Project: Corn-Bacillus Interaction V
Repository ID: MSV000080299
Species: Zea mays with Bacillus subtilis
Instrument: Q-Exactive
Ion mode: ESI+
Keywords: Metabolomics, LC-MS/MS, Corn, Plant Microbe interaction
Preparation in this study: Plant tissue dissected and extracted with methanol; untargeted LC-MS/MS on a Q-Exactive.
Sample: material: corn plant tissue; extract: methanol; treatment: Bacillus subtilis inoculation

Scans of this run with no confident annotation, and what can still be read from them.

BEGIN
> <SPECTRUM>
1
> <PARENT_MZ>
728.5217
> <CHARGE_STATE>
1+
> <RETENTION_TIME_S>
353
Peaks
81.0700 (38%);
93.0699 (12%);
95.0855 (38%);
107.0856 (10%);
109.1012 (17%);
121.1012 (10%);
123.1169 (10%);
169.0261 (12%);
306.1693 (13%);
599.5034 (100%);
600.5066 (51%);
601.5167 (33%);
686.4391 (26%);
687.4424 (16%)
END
Likely CCCCCC=CCC=CCCCCCCCC(=O)OCC(COP(=O)(O)OC)OC(=O)CCCCCCCC=CCC=CCCCCC or a close isomer (C40H71O8P, [M+NH4]+). Estimated probability 0.71.
Structure candidates for C40H71O8P [M+NH4]+, most likely first: 71% CCCCCC=CCC=CCCCCCCCC(=O)OCC(COP(=O)(O)OC)OC(=O)CCCCCCCC=CCC=CCCCCC; 3% CCC=CCC=CCC=CCCCCCCCCCC(=O)OC(COC(=O)CCCCCCCC=CCCCCCC)COP(=O)(O)OC; 26% something else

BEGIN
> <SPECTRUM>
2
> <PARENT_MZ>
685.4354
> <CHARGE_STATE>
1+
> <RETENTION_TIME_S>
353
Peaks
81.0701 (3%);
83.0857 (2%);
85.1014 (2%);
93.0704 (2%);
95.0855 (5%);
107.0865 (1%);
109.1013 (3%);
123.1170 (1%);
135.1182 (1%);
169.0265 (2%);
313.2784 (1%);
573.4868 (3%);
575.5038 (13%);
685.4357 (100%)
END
The ion is C42H63NaO4P+. This ion alone may not settle the call.

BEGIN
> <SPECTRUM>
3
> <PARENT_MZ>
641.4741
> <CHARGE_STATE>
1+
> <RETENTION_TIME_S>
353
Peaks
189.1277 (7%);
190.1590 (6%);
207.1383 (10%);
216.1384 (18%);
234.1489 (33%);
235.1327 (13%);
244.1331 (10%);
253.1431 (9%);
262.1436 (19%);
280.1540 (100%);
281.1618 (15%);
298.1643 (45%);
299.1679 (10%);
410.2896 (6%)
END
Tentative composition C35H65N2O8+. Estimated probability 0.67.

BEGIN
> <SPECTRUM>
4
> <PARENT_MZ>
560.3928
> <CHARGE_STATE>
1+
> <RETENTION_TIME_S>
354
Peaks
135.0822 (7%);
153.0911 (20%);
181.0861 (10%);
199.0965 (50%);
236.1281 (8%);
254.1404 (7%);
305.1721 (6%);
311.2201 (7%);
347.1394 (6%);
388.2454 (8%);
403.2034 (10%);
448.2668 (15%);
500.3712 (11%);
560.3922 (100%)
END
Losses from the precursor: C2H4O2 to 500.3712. Likely formula C31H55NO6 ([M+Na]+, ion C31H55NNaO6+). This scan alone may not settle the call. Estimated probability 0.77.

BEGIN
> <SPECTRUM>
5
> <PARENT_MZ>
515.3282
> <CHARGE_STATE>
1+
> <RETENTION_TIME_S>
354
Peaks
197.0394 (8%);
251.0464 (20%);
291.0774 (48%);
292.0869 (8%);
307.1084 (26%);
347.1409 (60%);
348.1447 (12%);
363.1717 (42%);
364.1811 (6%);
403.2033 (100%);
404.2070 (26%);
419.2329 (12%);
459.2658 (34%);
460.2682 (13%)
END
Losses from the precursor: C4H8 to 459.2658. Likely formula C31H47O4P ([M+H]+, ion C31H48O4P+). Estimated probability 0.79.
Structure candidates for C31H47O4P [M+H]+, most likely first: 15% C=C(C)OP(=O)(Oc1ccc(C(C)(C)C)cc1C(C)(C)C)Oc1ccc(C(C)(C)C)cc1C(C)(C)C (in silico); 3% CC=COP(=O)(Oc1ccc(C(C)(C)C)cc1C(C)(C)C)Oc1ccc(C(C)(C)C)cc1C(C)(C)C (in silico); 82% something else

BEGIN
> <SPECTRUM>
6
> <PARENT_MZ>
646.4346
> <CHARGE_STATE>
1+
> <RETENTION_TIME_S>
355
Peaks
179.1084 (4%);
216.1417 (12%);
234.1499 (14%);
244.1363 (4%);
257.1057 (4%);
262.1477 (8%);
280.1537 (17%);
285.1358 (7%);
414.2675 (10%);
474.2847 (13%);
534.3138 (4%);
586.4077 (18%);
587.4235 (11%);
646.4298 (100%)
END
No confident match or formula.

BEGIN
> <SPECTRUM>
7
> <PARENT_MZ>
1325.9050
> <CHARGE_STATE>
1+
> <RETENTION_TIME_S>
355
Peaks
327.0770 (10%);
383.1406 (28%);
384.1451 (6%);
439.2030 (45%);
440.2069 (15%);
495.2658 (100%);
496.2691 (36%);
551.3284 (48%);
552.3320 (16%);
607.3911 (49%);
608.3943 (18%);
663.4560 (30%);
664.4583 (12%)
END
Likely Tris(2,4-di-tert-butylphenyl)phosphate, CC(C)(C)c1ccc(OP(=O)(Oc2ccc(C(C)(C)C)cc2C(C)(C)C)Oc2ccc(C(C)(C)C)cc2C(C)(C)C)c(C(C)(C)C)c1 (C42H63O4P, [2M+H]+). Class: Organic phosphoric acids and derivatives. This ion alone may not settle the call. Estimated probability 0.75.

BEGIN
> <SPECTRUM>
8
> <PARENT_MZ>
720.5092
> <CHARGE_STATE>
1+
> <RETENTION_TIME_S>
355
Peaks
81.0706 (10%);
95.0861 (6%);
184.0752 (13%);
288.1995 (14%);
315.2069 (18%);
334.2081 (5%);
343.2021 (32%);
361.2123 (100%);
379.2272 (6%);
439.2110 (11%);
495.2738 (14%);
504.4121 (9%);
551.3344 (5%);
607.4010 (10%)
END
Low-mass fragments fit 95.0861 C7H11+, 81.0706 C6H9+.

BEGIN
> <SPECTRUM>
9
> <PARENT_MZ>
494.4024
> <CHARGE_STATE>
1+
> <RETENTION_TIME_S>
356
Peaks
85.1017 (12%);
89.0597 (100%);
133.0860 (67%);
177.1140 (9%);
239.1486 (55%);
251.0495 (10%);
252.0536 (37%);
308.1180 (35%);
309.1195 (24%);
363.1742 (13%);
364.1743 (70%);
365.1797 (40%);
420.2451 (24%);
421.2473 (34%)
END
Tentative composition C26H56NO7+. This scan alone may not settle the call. Much of the strong signal is not assigned to this ion.

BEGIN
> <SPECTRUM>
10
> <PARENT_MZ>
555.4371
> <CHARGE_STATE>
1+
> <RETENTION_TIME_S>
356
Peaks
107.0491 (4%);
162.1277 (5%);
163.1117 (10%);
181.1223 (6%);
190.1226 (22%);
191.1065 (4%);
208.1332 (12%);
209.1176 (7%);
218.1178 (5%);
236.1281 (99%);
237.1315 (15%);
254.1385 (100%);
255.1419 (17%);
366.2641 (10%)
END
Tentative composition C31H59N2O6+. Estimated probability 0.57.

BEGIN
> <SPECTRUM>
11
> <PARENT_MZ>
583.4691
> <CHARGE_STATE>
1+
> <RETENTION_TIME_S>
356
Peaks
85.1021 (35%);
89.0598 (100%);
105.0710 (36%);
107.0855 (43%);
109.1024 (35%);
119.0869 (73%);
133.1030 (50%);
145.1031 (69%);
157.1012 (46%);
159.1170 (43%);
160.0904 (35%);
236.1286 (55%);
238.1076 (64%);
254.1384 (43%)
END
Low-mass fragments fit 159.1170 C12H15+, 157.1012 C12H13+, 107.0855 C8H11+, 89.0598 C4H9O2+, 85.1021 C6H13+. Commonly read as 89.0598 (polyethylene glycol unit), though other structures fit.

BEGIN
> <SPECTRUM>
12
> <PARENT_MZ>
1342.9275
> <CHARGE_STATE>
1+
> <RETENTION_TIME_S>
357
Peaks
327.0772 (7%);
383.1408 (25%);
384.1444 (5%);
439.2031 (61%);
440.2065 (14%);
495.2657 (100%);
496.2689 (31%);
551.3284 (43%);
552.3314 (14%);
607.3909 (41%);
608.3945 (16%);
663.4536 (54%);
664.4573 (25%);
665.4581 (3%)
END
Tentative composition C84H130NO8P2+. This ion alone may not settle the call.

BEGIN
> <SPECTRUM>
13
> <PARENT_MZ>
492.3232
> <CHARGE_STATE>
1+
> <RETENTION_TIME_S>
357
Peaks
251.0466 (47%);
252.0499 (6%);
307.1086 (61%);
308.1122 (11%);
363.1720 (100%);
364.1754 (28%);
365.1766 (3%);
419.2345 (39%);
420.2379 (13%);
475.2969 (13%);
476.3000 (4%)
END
Losses from the precursor: NH3 to 475.2969. [M+NH4]+ of C28H43O4P; best candidate, uncertain: bis(2,4-ditert-butylphenyl) hydrogen phosphate, CC(C)(C)c1ccc(OP(=O)(O)Oc2ccc(C(C)(C)C)cc2C(C)(C)C)c(C(C)(C)C)c1. Class: Organic phosphoric acids and derivatives. Estimated probability 0.64.
Structure candidates for C28H43O4P [M+NH4]+, most likely first: 64% bis(2,4-ditert-butylphenyl) hydrogen phosphate, CC(C)(C)c1ccc(OP(=O)(O)Oc2ccc(C(C)(C)C)cc2C(C)(C)C)c(C(C)(C)C)c1; 4% bis(2,6-ditert-butylphenyl) hydrogen phosphate, CC(C)(C)c1cccc(C(C)(C)C)c1OP(=O)(O)Oc1c(C(C)(C)C)cccc1C(C)(C)C; 3% bis(3,5-ditert-butylphenyl) hydrogen phosphate, CC(C)(C)c1cc(OP(=O)(O)Oc2cc(C(C)(C)C)cc(C(C)(C)C)c2)cc(C(C)(C)C)c1; 29% something else

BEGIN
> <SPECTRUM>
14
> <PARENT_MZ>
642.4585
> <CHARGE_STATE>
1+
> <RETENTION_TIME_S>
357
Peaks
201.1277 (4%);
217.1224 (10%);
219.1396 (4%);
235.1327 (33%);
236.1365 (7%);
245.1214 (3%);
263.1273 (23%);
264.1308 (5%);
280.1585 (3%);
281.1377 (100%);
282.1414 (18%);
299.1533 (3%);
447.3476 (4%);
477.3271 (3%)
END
Tentative composition C35H64NO9+. This ion alone may not settle the call. Estimated probability 0.71.

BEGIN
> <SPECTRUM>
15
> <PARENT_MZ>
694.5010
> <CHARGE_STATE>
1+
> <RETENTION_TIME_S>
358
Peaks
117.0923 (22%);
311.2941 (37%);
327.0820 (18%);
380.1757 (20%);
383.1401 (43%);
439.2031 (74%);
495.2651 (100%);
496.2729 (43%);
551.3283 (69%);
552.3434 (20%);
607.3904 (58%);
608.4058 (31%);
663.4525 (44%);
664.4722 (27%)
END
No confident match or formula.
